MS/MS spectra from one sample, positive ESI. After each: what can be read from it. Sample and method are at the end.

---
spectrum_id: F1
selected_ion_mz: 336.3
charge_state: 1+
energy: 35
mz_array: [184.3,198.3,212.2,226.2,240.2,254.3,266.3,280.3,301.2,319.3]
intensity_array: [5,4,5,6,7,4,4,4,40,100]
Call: Best ion formula, uncertain: C22H42NO+. This spectrum alone may not be enough to confirm it. Eluted at 51.5 min.

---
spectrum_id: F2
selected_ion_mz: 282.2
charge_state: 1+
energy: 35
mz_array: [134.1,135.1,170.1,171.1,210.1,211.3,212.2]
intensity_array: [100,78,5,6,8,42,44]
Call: Composition C20H28N+; not identified further. A better scan would help confirm this. Eluted at 54.7 min.

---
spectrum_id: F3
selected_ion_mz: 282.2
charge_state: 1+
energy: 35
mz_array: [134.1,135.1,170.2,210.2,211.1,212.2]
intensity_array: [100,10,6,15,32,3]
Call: Composition C20H28N+; not identified further. A better scan would help confirm this. Eluted at 54.7 min.

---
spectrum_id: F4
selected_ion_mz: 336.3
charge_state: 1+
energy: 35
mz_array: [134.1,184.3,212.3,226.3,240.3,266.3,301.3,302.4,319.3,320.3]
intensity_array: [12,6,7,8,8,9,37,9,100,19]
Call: Best ion formula, uncertain: C22H42NO+. This spectrum alone may not be enough to confirm it. Eluted at 51.6 min.

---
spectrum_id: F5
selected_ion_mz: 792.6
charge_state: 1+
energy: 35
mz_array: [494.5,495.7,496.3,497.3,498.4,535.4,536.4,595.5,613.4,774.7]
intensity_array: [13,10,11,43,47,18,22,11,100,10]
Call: Best ion formula, uncertain: C42H83NO10P+. This spectrum alone may not be enough to confirm it. Eluted at 56.2 min.

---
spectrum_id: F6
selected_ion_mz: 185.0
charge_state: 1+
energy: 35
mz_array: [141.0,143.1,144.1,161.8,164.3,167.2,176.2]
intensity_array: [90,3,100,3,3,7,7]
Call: Likely inorganic or metal-containing ion. A better scan would help confirm this. Eluted at 57.0 min.

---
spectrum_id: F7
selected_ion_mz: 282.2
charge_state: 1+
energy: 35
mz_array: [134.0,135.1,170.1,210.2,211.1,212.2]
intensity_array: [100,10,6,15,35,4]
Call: Composition C20H28N+; not identified further. A better scan would help confirm this. Eluted at 54.6 min.

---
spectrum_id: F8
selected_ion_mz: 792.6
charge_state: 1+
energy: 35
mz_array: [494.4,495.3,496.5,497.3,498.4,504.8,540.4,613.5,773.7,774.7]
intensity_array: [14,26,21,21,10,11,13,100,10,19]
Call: Best ion formula, uncertain: C42H83NO10P+. This spectrum alone may not be enough to confirm it. Eluted at 56.2 min.

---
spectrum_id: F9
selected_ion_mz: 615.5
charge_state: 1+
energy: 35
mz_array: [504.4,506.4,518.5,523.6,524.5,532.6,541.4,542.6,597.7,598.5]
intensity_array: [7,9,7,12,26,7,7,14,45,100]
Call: Best ion formula, uncertain: C39H67O5+. This spectrum alone may not be enough to confirm it. Eluted at 52.4 min.

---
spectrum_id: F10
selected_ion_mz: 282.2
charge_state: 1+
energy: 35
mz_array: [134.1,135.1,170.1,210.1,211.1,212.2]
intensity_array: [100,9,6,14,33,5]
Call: Composition C20H28N+; not identified further. A better scan would help confirm this. Eluted at 54.6 min.

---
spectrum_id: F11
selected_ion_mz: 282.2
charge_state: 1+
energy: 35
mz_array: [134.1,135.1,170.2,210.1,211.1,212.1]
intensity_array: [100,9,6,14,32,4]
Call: Composition C20H28N+; not identified further. A better scan would help confirm this. Eluted at 54.5 min.

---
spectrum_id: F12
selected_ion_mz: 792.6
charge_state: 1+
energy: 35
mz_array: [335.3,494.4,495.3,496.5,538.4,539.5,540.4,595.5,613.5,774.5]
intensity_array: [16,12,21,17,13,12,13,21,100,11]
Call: Best ion formula, uncertain: C42H83NO10P+. This spectrum alone may not be enough to confirm it. Eluted at 56.1 min.

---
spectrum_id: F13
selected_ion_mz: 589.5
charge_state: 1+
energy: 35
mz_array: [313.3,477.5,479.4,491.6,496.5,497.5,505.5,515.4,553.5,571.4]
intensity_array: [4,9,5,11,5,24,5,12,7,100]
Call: Best ion formula, uncertain: C37H65O5+. This spectrum alone may not be enough to confirm it. Eluted at 51.7 min.

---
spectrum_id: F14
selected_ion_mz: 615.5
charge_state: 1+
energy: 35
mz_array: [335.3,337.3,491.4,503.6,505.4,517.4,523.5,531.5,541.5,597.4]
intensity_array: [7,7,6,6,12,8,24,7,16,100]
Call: Best ion formula, uncertain: C39H67O5+. This spectrum alone may not be enough to confirm it. Eluted at 52.7 min.

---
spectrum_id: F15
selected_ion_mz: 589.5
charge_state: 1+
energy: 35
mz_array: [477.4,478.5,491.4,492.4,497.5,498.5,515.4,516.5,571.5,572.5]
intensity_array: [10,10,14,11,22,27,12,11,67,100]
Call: Best ion formula, uncertain: C37H65O5+. This spectrum alone may not be enough to confirm it. Eluted at 51.6 min.

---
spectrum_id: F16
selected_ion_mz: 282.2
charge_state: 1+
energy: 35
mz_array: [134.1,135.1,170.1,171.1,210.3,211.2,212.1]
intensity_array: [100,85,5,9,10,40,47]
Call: Composition C20H28N+; not identified further. A better scan would help confirm this. Eluted at 54.6 min.

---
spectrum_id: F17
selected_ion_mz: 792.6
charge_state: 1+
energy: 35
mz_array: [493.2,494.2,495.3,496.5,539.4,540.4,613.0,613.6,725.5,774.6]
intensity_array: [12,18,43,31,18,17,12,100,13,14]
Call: Best ion formula, uncertain: C42H83NO10P+. This spectrum alone may not be enough to confirm it. Eluted at 56.1 min.

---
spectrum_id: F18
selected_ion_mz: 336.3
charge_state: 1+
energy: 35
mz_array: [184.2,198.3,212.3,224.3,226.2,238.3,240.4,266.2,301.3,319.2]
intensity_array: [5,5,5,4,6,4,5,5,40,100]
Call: Best ion formula, uncertain: C22H42NO+. This spectrum alone may not be enough to confirm it. Eluted at 51.7 min.

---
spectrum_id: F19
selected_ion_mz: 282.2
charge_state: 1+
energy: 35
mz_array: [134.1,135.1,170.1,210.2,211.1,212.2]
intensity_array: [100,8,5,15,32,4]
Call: Composition C20H28N+; not identified further. A better scan would help confirm this. Eluted at 54.7 min.

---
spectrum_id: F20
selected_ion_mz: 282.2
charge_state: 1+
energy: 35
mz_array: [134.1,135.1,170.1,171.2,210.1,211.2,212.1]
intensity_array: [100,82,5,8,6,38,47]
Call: Composition C20H28N+; not identified further. A better scan would help confirm this. Eluted at 54.6 min.

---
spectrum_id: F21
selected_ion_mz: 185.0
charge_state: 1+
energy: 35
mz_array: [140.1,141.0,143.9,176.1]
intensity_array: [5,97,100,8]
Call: Likely inorganic or metal-containing ion. A better scan would help confirm this. Eluted at 56.9 min.

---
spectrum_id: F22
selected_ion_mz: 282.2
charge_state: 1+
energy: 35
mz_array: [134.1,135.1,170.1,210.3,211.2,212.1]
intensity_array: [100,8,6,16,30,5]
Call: Composition C20H28N+; not identified further. A better scan would help confirm this. Eluted at 54.6 min.

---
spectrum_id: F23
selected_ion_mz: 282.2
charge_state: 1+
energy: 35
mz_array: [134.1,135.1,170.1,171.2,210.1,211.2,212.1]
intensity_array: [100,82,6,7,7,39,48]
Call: Composition C20H28N+; not identified further. A better scan would help confirm this. Eluted at 54.6 min.

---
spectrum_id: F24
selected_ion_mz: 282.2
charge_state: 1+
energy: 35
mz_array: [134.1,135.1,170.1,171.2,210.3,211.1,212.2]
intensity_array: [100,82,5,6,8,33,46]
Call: Composition C20H28N+; not identified further. A better scan would help confirm this. Eluted at 54.6 min.

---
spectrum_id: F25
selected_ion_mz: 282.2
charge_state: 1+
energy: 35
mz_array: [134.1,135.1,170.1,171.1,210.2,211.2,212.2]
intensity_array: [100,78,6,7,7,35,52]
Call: Composition C20H28N+; not identified further. A better scan would help confirm this. Eluted at 54.7 min.

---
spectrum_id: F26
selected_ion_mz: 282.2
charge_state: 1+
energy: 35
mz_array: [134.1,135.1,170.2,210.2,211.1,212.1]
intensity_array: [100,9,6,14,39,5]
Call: Composition C20H28N+; not identified further. A better scan would help confirm this. Eluted at 54.8 min.

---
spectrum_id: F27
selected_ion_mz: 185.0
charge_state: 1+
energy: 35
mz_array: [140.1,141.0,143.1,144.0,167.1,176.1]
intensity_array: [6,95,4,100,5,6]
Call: Likely inorganic or metal-containing ion. A better scan would help confirm this. Eluted at 57.0 min.

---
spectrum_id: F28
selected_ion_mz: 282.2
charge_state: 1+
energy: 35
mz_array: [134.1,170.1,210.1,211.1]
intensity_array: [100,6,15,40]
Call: Composition C20H28N+; not identified further. A better scan would help confirm this. Eluted at 54.8 min.

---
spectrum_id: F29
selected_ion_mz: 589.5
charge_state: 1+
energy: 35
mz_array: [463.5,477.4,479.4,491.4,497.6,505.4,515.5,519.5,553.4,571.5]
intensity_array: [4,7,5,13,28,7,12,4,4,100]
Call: Best ion formula, uncertain: C37H65O5+. This spectrum alone may not be enough to confirm it. Eluted at 51.6 min.

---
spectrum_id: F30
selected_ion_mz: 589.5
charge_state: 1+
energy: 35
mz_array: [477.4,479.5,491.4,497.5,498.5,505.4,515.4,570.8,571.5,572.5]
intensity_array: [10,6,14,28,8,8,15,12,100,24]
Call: Best ion formula, uncertain: C37H65O5+. This spectrum alone may not be enough to confirm it. Eluted at 51.5 min.

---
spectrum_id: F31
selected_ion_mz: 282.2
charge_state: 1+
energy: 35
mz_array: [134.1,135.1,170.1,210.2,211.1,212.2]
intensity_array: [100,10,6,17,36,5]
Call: Composition C20H28N+; not identified further. A better scan would help confirm this. Eluted at 54.7 min.

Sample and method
Listed for the study as a whole: Physcomitrium patens, blank sample
Mass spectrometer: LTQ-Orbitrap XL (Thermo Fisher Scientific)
Run details: strain: Gransden; organism: Physcomitrium patens; treatment: 14C treatment; tissue: gametophore
Title: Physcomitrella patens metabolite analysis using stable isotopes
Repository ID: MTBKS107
